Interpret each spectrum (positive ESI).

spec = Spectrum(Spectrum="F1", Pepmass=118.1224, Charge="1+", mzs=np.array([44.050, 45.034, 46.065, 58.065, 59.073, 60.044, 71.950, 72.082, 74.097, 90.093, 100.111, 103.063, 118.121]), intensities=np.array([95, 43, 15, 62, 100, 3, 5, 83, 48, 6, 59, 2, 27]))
Likely N,N-Diethylethanolamine, CCN(CC)CCO (C6H15NO, [M+H]+).
Assigned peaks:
- 44.050: C2H6N+ (C4H10O lost)
- 45.034: C2H5O+ (C4H11N lost)
- 46.065: C2H8N+ (C4H8O lost)
- 58.065: C3H8N+ (C3H8O lost)
- 72.082: C4H10N+ (C2H6O lost)
- 74.097: C4H12N+ (C2H4O lost)
- 100.111: C6H14N+ (H2O lost)
- 118.121: precursor
Candidates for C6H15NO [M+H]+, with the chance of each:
- N,N-Diethylethanolamine, CCN(CC)CCO 0.80
- not listed 0.20

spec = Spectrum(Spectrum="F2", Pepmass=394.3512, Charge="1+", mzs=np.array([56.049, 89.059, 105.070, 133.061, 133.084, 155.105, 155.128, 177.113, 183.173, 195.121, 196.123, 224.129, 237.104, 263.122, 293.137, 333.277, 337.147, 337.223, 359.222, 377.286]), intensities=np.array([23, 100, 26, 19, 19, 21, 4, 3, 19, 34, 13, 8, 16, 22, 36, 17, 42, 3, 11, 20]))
Tentative composition C21H48NO5+. This spectrum alone may not be enough to confirm it. Much of the strong signal is not assigned to this ion.

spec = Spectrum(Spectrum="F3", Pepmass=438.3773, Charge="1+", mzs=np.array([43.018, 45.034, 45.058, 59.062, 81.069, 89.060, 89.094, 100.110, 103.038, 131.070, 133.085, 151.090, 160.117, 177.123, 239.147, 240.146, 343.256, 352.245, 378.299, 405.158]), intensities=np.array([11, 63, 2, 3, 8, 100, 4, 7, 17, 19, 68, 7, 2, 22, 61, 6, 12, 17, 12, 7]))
Tentatively 2-[2-[2-[2-(2-tridecoxyethoxy)ethoxy]ethoxy]ethoxy]ethanol, CCCCCCCCCCCCCOCCOCCOCCOCCOCCO or a related isomer (C23H48O6, [M+NH4]+). Class: Organooxygen compounds.
Assigned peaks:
- 43.018: C2H3O+
- 45.034: C2H5O+
- 81.069: C6H9+
- 103.038: C4H7O3+
- 131.070: C6H11O3+
- 239.147: C10H23O6+
Candidates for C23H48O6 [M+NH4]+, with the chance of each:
- 2-[2-[2-[2-(2-tridecoxyethoxy)ethoxy]ethoxy]ethoxy]ethanol, CCCCCCCCCCCCCOCCOCCOCCOCCOCCO 0.35
- CCCCCCCCCCCC(C)OCCOCCOCCOCCOCCO (in silico) 0.05
- not listed 0.60

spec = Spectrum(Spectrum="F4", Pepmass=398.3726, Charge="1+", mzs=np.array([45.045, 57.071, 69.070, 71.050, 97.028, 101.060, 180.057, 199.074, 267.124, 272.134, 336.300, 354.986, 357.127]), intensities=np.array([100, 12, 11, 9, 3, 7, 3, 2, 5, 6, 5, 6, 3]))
Formula candidates: C23H48N3O2+, score 0.62. If right, neutral C23H47N3O2, [M+H]+. If C23H48N3O2+: fragment formulas: 336.300 C20H38N3O+, 101.060 C5H9O2+, 71.050 C4H7O+, 69.070 C5H9+, 57.071 C4H9+.

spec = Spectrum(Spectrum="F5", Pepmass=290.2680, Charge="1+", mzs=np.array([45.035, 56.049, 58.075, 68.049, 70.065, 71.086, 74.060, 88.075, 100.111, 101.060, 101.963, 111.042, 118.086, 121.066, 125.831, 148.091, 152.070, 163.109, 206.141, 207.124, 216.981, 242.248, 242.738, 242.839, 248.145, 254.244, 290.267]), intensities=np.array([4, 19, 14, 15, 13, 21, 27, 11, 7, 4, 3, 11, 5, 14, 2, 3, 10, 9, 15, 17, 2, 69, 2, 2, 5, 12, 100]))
Tentative composition C16H36NO3+.
Assigned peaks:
- 56.049: C3H6N+
- 68.049: C4H6N+
- 70.065: C4H8N+
- 71.086: C5H11+
- 74.060: C3H8NO+
- 88.075: C4H10NO+
- 100.111: C6H14N+
- 101.060: C5H9O2+
- 118.086: C5H12NO2+
- 242.248: C15H32NO+ (CH4O2 lost)
- 290.267: precursor
Candidates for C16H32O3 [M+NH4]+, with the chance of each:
- 16-hydroxypalmitic acid, O=C(O)CCCCCCCCCCCCCCCO 0.25
- not listed 0.75

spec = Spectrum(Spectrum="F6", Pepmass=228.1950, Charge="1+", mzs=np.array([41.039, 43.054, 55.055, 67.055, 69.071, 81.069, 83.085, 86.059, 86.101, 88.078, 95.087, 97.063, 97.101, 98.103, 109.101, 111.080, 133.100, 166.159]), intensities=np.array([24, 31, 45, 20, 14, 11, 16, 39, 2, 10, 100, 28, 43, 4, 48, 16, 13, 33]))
Composition C13H26NO2+; not identified further.
Assigned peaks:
- 41.039: C3H5+
- 43.054: C3H7+
- 55.055: C4H7+
- 67.055: C5H7+
- 81.069: C6H9+
- 83.085: C6H11+
- 97.101: C7H13+
- 109.101: C8H13+
- 111.080: C7H11O+
- 166.159: C11H20N+ (C2H6O2 lost)
Candidates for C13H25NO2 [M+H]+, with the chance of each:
- 13-aminotridec-8-enoic acid, NCCCCC=CCCCCCCC(=O)O 0.35
- not listed 0.65

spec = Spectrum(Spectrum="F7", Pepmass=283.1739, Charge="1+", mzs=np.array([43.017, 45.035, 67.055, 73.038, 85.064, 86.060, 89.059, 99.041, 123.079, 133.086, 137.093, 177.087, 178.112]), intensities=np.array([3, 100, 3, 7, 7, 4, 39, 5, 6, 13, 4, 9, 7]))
Tentative composition C12H27O7+. This spectrum alone may not be enough to confirm it.

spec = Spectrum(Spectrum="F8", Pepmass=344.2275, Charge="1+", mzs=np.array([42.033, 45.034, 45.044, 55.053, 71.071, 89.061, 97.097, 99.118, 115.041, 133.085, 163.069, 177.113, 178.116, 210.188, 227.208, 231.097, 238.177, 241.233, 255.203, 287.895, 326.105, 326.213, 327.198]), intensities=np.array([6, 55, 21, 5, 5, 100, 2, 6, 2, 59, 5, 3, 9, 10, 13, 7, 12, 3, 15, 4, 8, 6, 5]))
Small ions: 89.061 C4H9O2+, 55.053 C4H7+, 45.034 C2H5O+, 42.033 C2H4N+. Often a marker: 89.061 (polyethylene glycol unit); isomers are possible.

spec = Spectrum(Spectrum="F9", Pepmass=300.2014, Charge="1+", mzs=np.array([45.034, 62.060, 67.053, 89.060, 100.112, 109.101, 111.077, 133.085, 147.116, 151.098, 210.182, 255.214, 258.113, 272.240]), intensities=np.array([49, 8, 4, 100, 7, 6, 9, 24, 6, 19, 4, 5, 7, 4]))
Likely Hexaethylene glycol, OCCOCCOCCOCCOCCOCCO (C12H26O7, [M+NH4]+).
Assigned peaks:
- 45.034: C2H5O+
- 89.060: C4H9O2+ (piece *CCOCCO)
- 109.101: C8H13+
- 133.085: C6H13O3+ (piece *CCOCCOCCO)
Candidates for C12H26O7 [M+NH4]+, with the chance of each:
- Hexaethylene glycol, OCCOCCOCCOCCOCCOCCO 0.87
- not listed 0.13

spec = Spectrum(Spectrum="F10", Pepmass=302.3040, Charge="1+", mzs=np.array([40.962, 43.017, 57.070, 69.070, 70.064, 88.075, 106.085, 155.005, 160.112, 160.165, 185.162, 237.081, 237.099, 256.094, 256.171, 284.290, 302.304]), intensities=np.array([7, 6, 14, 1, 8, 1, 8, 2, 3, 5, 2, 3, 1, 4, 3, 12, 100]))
Composition C18H40NO2+; not identified further.

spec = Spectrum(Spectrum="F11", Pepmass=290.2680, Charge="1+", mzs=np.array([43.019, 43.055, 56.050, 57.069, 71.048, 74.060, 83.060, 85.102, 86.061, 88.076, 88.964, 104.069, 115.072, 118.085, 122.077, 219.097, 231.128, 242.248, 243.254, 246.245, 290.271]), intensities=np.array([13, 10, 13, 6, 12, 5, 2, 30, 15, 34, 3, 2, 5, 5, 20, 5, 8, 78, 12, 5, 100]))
Formula candidates: C16H36NO3+, score 0.65. If C16H36NO3+: fragments: 242.248 C15H32NO+, 88.076 C4H10NO+, 85.102 C6H13+, 74.060 C3H8NO+, 71.048 C4H7O+, 57.069 C4H9+, 56.050 C3H6N+, 43.055 C3H7+, 43.019 C2H3O+.

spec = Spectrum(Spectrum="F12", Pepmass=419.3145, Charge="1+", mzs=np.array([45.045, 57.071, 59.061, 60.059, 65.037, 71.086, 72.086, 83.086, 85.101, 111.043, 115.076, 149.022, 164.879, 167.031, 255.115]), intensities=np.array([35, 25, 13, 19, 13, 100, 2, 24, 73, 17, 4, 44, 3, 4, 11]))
Tentative composition C26H43O4+. This spectrum alone may not be enough to confirm it.
Assigned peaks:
- 65.037: C5H5+
- 71.086: C5H11+
- 83.086: C6H11+
- 85.101: C6H13+
Candidates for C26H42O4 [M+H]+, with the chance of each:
- Diisononyl phthalate, CC(C)CCCCCCOC(=O)c1ccccc1C(=O)OCCCCCCC(C)C 0.16
- Maxacalcitol, C=C1C(=CC=C2CCCC3(C)C2CCC3C(C)OCCC(C)(C)O)CC(O)CC1O 0.12
- Bis(3,5,5-trimethylhexyl) phthalate, CC(CCOC(=O)c1ccccc1C(=O)OCCC(C)CC(C)(C)C)CC(C)(C)C 0.05
- Dinonyl phthalate, CCCCCCCCCOC(=O)c1ccccc1C(=O)OCCCCCCCCC 0.04
- not listed 0.63

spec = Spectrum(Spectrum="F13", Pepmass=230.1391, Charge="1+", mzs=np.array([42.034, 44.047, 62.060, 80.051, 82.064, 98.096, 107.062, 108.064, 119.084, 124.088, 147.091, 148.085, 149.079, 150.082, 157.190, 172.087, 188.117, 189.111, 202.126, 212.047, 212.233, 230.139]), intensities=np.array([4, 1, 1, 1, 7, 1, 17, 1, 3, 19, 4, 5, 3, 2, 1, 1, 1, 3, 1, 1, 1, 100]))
Tentative composition C12H16N5+. This spectrum alone may not be enough to confirm it.

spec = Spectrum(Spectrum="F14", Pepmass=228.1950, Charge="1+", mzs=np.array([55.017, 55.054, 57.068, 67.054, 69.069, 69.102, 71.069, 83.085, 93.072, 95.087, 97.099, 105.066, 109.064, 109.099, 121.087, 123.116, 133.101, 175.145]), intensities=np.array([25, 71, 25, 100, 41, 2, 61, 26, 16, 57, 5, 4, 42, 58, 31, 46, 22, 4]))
Composition C13H26NO2+; not identified further. This scan alone may not settle the call.
Assigned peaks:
- 55.017: C3H3O+
- 55.054: C4H7+
- 67.054: C5H7+
- 83.085: C6H11+
- 109.064: C7H9O+
- 123.116: C9H15+
- 133.101: C10H13+ (C3H13NO2 lost)

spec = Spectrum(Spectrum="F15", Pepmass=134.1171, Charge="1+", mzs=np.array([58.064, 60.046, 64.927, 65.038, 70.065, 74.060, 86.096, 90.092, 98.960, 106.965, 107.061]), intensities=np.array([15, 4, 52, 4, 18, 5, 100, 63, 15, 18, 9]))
Composition C6H16NO2+; not identified further. This scan alone may not settle the call.

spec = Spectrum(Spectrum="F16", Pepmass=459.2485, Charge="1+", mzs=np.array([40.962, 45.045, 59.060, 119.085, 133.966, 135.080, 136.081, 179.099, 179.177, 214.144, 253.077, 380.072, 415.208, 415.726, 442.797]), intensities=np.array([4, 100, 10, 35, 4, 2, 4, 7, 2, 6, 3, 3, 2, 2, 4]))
Small ions: 119.085 C9H11+, 59.060 C2H7N2+.

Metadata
Organism or sample type: Homo sapiens
Mass spectrometer: 6545 Q-TOF LC/MS
Title: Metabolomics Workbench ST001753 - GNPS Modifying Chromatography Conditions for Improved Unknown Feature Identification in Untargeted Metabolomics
